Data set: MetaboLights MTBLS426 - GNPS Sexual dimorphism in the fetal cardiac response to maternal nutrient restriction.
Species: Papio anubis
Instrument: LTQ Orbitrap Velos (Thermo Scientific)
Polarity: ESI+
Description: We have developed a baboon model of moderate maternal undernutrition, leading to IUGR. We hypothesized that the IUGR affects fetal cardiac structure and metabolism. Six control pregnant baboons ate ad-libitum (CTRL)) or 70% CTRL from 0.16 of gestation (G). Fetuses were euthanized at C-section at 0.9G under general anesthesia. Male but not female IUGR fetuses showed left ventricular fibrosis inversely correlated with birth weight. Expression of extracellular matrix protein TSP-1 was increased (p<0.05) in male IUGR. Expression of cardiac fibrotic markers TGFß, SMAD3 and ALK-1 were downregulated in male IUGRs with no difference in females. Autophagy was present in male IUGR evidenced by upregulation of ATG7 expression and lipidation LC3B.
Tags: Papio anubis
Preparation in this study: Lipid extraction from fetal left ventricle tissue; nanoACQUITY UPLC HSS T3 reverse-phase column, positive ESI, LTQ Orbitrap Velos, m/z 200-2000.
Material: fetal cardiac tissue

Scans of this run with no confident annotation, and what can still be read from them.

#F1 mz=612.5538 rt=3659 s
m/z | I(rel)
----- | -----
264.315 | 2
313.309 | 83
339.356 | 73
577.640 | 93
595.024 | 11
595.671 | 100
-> Best ion formula, uncertain: C37H74NO5+. Much of the strong signal is not assigned to this ion.

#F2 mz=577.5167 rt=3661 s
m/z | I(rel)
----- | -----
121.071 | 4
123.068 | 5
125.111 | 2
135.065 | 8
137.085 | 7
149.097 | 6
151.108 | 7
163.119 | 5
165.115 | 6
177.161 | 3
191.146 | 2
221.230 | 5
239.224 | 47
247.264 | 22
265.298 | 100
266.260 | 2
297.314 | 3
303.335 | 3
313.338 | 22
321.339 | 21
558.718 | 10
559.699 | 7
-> Composition C37H69O4+; not identified further. A better scan would help confirm this. Much of the strong signal is not assigned to this ion.

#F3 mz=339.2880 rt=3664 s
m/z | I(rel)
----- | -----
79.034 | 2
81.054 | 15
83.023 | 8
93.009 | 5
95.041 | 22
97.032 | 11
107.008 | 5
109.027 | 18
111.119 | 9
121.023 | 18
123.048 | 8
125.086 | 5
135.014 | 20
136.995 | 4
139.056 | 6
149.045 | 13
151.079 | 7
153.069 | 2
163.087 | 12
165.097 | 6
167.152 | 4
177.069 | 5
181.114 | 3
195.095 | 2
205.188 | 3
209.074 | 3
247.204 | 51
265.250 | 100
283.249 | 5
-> Best ion formula, uncertain: C21H39O3+. A better scan would help confirm this. Much of the strong signal is not assigned to this ion.

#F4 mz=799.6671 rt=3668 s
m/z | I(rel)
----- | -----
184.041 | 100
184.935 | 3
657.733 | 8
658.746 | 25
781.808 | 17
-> Best ion formula, uncertain: C46H92N2O6P+.

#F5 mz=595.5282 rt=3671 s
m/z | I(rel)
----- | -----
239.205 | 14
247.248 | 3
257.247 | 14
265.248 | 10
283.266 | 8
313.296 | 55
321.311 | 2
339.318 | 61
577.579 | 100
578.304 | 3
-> Composition C37H71O5+; not identified further. A better scan would help confirm this. Much of the strong signal is not assigned to this ion.

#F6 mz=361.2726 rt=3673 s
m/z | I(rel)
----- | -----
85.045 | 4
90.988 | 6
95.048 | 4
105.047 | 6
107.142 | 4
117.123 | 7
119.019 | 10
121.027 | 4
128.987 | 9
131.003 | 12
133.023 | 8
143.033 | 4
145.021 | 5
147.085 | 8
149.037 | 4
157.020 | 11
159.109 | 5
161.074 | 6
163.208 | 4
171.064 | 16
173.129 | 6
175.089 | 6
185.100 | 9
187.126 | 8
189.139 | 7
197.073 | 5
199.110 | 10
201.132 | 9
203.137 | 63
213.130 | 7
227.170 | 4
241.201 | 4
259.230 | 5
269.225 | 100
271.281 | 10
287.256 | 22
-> Tentatively the lipid MG 20:4 (C23H38O4, [M+H-H2O]+).

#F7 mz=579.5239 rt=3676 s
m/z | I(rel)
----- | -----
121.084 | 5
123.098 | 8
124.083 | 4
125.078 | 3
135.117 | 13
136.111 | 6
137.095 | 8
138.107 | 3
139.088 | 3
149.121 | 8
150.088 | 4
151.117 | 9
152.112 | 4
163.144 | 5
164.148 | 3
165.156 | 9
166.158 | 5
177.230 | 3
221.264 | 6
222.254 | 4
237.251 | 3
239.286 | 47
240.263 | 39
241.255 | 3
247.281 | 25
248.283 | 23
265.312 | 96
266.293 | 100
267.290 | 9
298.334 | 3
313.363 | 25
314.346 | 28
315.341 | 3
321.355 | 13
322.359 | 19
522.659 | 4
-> Low-mass fragments fit 163.144 C7H19N2O2+, 135.117 C10H15+. Formula: undetermined. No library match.

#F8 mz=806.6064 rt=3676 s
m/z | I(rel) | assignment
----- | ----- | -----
91.054 | 6 | C7H7+
93.070 | 6 | C7H9+
95.085 | 7 | C7H11+
105.070 | 5 | C8H9+
107.086 | 5 | C8H11+
109.101 | 4 | 
117.070 | 3 | 
119.086 | 7 | C9H11+
121.101 | 6 | C9H13+
125.000 | 3 | 
129.055 | 3 | 
131.086 | 5 | C10H11+
133.101 | 6 | C10H13+
135.117 | 3 | 
145.101 | 3 | 
146.982 | 3 | 
147.117 | 3 | 
157.101 | 2 | 
159.117 | 2 | 
161.133 | 3 | 
171.117 | 2 | 
175.148 | 2 | 
184.073 | 100 | C5H15NO4P+
185.077 | 4 | 
203.180 | 6 | C15H23+
269.227 | 2 | 
294.316 | 9 | C20H40N+
348.363 | 7 | C24H46N+
361.274 | 30 | C23H37O3+
389.306 | 4 | 
392.293 | 15 | 
415.321 | 69 | C27H43O3+
416.325 | 4 | 
446.340 | 12 | C24H49NO4P+
623.500 | 2 | 
624.570 | 3 | 
-> Best ion formula, uncertain: C47H85NO7P+. Confidence 0.69.

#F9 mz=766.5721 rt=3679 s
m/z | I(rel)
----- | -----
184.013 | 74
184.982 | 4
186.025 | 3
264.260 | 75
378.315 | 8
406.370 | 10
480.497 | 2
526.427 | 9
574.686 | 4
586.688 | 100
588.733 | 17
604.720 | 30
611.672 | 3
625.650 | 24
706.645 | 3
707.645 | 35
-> Best ion formula, uncertain: C44H81NO7P+. Much of the strong signal is not assigned to this ion.

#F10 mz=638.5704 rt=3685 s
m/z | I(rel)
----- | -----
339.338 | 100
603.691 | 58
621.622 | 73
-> Composition C39H76NO5+; not identified further. A better scan would help confirm this. Much of the strong signal is not assigned to this ion.

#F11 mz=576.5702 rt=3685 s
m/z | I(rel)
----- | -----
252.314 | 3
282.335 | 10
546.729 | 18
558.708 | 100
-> Likely inorganic or metal-containing ion. Confidence 0.80.

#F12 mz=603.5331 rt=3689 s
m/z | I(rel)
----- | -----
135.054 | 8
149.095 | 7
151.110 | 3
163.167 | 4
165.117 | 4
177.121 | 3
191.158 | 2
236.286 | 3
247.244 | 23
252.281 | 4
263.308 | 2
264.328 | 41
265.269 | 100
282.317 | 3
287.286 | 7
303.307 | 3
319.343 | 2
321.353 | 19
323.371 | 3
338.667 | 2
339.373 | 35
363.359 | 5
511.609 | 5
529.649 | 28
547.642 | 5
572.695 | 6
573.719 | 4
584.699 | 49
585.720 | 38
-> Best ion formula, uncertain: C39H71O4+. Much of the strong signal is not assigned to this ion.

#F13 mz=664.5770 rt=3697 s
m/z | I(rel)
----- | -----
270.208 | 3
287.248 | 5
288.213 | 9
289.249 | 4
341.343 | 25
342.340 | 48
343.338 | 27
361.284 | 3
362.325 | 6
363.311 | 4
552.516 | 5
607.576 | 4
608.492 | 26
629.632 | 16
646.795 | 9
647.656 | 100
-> Best ion formula, uncertain: C41H76NO5+. The selected precursor is its M+2 isotope peak.

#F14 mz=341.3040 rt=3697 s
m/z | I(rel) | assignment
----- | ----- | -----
95.085 | 12 | C7H11+
97.101 | 5 | C7H13+
103.075 | 2 | C5H11O2+
109.101 | 8 | C8H13+
111.117 | 3 | C8H15+
117.091 | 1 | C6H13O2+
123.117 | 4 | C9H15+
125.096 | 1 | C8H13O+
125.133 | 1 | C9H17+
135.117 | 1 | C10H15+
137.133 | 2 | C10H17+
139.112 | 1 | C9H15O+
149.133 | 1 | C11H17+
151.148 | 1 | C11H19+
187.169 | 1 | C11H23O2+
201.185 | 1 | C12H25O2+
215.201 | 1 | C13H27O2+
249.258 | 1 | C18H33+ (loss of C3H8O3)
267.268 | 3 | C18H35O+ (loss of C3H6O2)
285.279 | 12 | C18H37O2+ (loss of C3H4O)
341.305 | 100 | precursor
-> Likely the lipid MG 18:0 (C21H42O4, [M+H-H2O]+). Confidence 0.83.

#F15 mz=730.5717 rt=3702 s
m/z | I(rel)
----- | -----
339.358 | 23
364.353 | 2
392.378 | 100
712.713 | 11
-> Composition C41H81NO7P+; not identified further. A better scan would help confirm this. Much of the strong signal is not assigned to this ion.
